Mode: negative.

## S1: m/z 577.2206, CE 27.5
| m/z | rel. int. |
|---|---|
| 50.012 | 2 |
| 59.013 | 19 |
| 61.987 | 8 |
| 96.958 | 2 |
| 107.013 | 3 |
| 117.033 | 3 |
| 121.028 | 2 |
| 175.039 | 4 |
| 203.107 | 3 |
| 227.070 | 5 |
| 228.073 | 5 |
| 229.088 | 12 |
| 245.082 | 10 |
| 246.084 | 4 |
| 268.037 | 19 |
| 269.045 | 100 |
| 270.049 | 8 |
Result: Not annotated.

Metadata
Study organism: Citrus trifoliata
MS platform: Q Exactive
Data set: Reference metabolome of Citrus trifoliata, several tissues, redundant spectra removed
